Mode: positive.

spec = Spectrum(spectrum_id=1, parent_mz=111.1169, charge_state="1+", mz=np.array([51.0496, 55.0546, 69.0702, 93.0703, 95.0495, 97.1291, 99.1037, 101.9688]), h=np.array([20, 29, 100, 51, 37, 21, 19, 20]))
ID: Composition C8H15+; not identified further. This scan alone may not settle the call. tR 490 s. CE 35.

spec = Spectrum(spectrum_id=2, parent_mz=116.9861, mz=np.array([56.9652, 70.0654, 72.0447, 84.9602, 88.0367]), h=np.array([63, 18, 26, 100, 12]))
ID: Reads as inorganic or metal-containing ion. tR 491 s. CE 35.

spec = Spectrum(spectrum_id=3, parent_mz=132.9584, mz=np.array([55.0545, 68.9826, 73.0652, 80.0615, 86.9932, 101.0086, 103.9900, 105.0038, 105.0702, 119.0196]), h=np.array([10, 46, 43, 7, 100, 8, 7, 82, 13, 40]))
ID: No annotation. tR 491 s. CE 35.

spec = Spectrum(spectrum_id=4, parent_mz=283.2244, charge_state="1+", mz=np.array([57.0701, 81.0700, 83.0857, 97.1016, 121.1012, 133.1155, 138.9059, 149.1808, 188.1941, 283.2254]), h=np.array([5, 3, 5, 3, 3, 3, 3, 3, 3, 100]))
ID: Composition C15H32NaO3+; not identified further. Another ion of the same compound would help confirm this. tR 491 s. CE 35.

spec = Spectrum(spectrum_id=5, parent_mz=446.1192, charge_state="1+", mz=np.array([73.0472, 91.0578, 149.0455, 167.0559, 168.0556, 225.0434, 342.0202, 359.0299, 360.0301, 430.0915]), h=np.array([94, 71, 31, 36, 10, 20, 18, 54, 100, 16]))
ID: Reads as siloxane background ion. tR 491 s. CE 35.

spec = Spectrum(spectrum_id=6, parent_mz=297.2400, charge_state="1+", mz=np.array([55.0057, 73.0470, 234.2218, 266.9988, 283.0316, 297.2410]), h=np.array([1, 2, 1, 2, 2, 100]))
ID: Reads as siloxane background ion. This scan alone may not settle the call. tR 492 s. CE 35.

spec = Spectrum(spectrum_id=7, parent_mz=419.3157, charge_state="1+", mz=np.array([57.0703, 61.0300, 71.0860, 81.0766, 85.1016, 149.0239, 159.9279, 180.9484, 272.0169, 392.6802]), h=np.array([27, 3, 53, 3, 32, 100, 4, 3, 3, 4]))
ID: Tentative formulas, best first: C26H43O4+, score 0.90. Top candidate: [M+H]+ of C26H42O4. If C26H43O4+: main product ions: 149.0239 C8H5O3+, 85.1016 C6H13+, 71.0860 C5H11+, 57.0703 C4H9+. tR 492 s. CE 35.

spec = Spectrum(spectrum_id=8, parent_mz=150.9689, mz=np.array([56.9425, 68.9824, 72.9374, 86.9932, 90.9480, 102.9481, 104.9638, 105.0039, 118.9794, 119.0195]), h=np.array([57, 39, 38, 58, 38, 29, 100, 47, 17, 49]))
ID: Reads as iron adduct ion (FeC2H7O4+). tR 493 s. CE 35.

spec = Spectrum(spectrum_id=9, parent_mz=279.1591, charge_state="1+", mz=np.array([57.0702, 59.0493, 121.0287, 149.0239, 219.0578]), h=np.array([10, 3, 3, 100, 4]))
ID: Peaks explained: 149.0239 C8H5O3+, 57.0702 C4H9+. [M+H]+ of C16H22O4; probably Dibutyl phthalate, CCCCOC(=O)c1ccccc1C(=O)OCCCC or a near isomer. Likely class: Benzene and substituted derivatives. tR 493 s. CE 35.
Possible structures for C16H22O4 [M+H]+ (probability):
- 0.82 Dibutyl phthalate, CCCCOC(=O)c1ccccc1C(=O)OCCCC
- 0.06 Diisobutyl phthalate, CC(C)COC(=O)c1ccccc1C(=O)OCC(C)C
- 0.12 not listed

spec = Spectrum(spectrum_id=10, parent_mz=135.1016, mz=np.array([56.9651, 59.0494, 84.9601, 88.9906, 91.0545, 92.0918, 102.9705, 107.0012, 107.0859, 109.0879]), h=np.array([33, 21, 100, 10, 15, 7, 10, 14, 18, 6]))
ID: Tentative composition C6H15O3+. Some main peaks are unassigned, so the spectrum may be mixed. The spectrum may be mixed. tR 493 s. CE 35.

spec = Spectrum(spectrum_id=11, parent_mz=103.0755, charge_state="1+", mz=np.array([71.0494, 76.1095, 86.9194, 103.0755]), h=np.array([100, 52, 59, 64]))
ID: Ion C5H11O2+, likely [M+H]+ of C5H10O2; structure open. tR 493 s. CE 35.

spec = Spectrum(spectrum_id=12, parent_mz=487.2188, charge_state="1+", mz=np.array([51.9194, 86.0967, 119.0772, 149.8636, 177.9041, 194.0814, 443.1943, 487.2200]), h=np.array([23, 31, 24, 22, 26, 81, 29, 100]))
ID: Ion C24H31N4O7+, likely [M+H]+ of C24H30N4O7; structure open. Likely class: Benzene and substituted derivatives. This scan alone may not settle the call. tR 493 s. CE 35.
Possible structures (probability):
- 0.15 CC1OC(c2cccc(O)c2O)=NC1C(=O)NCCCNCCCNC(=O)c1cccc(O)c1O as [M+H]+ (in silico)
- 0.05 CC(O)C(NC(=O)c1cccc(O)c1O)C(=O)NCCCNCCCNC(=O)c1cccc(O)c1O as [M+H-H2O]+
- 0.80 not listed

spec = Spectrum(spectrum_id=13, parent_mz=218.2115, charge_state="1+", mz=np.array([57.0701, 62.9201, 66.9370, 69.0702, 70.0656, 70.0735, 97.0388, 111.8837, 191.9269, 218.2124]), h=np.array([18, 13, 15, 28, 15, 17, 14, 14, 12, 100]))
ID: Tentative composition C12H28NO2+. tR 494 s. CE 35.

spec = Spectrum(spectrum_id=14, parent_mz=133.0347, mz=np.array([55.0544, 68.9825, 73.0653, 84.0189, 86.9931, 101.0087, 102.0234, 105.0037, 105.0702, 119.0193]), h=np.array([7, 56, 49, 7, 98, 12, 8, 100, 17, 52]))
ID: Reads as magnesium adduct ion (MgC3H9O4+). The spectrum may be mixed. tR 495 s. CE 35.

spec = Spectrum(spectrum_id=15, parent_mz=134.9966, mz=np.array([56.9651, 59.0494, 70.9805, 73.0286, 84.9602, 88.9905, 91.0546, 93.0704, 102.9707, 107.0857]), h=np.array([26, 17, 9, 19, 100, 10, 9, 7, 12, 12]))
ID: Reads as metal adduct ion. The spectrum may be mixed. tR 495 s. CE 35.

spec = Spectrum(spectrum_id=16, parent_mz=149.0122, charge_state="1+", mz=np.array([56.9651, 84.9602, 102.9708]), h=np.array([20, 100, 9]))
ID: Reads as calcium adduct ion (CaC3H9O4+). tR 495 s. CE 35.

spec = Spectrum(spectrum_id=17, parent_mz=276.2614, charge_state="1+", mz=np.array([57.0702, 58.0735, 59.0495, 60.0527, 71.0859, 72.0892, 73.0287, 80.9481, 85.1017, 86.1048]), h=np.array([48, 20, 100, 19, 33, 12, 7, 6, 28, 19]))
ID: Ion C16H35O3+, likely [M+H]+ of C16H34O3; structure open. The selected precursor is its M+1 isotope peak. tR 495 s. CE 35.

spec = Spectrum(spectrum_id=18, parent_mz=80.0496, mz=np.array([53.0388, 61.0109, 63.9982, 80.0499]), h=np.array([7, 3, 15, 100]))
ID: Tentative composition C5H6N+. tR 495 s. CE 35.

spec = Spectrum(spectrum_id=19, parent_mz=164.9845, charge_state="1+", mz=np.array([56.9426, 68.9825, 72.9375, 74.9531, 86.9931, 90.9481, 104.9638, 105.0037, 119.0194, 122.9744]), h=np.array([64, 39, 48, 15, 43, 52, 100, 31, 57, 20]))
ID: Reads as inorganic or metal-containing ion. tR 495 s. CE 35.

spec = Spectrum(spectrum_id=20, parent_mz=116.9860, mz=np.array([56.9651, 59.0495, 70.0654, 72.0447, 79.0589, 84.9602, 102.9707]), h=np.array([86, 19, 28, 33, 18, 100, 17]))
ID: Reads as inorganic or metal-containing ion. This scan alone may not settle the call. tR 496 s. CE 35.

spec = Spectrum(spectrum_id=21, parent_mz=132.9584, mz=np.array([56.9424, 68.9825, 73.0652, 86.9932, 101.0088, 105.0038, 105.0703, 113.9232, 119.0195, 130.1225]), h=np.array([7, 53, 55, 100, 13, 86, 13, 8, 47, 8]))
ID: No annotation. tR 496 s. CE 35.

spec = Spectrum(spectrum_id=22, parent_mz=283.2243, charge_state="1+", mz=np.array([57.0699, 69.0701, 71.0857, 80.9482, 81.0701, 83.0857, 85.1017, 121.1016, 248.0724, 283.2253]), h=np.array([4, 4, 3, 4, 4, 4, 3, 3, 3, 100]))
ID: Ion C15H32NaO3+, likely [M+Na]+ of C15H32O3; structure open. Likely class: Organooxygen compounds. Another ion of the same compound would help confirm this. tR 496 s. CE 35.

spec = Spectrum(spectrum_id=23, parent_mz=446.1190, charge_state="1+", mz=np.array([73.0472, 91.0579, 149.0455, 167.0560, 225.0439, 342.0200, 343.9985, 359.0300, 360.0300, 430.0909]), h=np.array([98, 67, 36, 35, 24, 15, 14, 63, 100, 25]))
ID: Reads as siloxane background ion. tR 497 s. CE 35.

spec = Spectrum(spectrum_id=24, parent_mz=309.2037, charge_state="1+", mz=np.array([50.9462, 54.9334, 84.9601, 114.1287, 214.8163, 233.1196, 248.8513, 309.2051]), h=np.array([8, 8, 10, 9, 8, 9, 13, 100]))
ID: Composition C16H30NaO4+; not identified further. Another ion of the same compound would help confirm this. tR 497 s. CE 35.

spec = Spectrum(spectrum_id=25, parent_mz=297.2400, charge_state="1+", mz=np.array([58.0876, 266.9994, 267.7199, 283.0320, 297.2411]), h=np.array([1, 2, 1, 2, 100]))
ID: Reads as siloxane background ion. This scan alone may not settle the call. tR 498 s. CE 35.

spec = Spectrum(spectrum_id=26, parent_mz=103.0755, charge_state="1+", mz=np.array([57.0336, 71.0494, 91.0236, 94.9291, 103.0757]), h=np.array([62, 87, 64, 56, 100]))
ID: Fragments: 71.0494 C4H7O+, 57.0336 C3H5O+. Ion C5H11O2+, likely [M+H]+ of C5H10O2; structure open. tR 498 s. CE 35.
Possible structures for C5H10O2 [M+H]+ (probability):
- 0.37 Methyl butyrate, CCCC(=O)OC
- 0.07 2-methoxy-3-methylcyclopropan-1-ol, COC1C(C)C1O
- 0.05 (2-methoxycyclopropyl)methanol, COC1CC1CO
- 0.51 not listed

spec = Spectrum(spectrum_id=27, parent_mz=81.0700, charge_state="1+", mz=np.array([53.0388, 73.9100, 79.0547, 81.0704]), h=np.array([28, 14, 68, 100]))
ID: Composition C6H9+; not identified further. May be an in-source fragment. tR 498 s. CE 35.

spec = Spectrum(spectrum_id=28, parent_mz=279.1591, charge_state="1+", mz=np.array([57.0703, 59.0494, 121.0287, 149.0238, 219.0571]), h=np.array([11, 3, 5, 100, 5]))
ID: Fragments: 149.0238 C8H5O3+, 57.0703 C4H9+. [M+H]+ of C16H22O4; probably Dibutyl phthalate, CCCCOC(=O)c1ccccc1C(=O)OCCCC or a near isomer. Likely class: Benzene and substituted derivatives. tR 498 s. CE 35.
Possible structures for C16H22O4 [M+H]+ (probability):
- 0.82 Dibutyl phthalate, CCCCOC(=O)c1ccccc1C(=O)OCCCC
- 0.06 Diisobutyl phthalate, CC(C)COC(=O)c1ccccc1C(=O)OCC(C)C
- 0.12 not listed

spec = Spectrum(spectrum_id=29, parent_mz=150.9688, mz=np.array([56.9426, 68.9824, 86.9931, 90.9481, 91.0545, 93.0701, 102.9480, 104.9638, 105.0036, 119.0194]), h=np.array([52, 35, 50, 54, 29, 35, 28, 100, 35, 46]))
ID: Reads as iron adduct ion (FeC2H7O4+). tR 498 s. CE 35.

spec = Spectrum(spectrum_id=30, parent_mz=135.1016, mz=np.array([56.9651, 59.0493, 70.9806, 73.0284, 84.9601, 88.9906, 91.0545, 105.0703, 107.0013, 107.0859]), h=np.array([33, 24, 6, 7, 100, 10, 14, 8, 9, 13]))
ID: Tentative composition C6H15O3+. Some main peaks are unassigned, so the spectrum may be mixed. The spectrum may be mixed. tR 499 s. CE 35.

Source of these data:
Source: Vibrio cholerae
Mass spectrometer: Thermo Fusion Orbitrap
Strain: N16961 background
Method: rp pos
Material: bacterial cells
This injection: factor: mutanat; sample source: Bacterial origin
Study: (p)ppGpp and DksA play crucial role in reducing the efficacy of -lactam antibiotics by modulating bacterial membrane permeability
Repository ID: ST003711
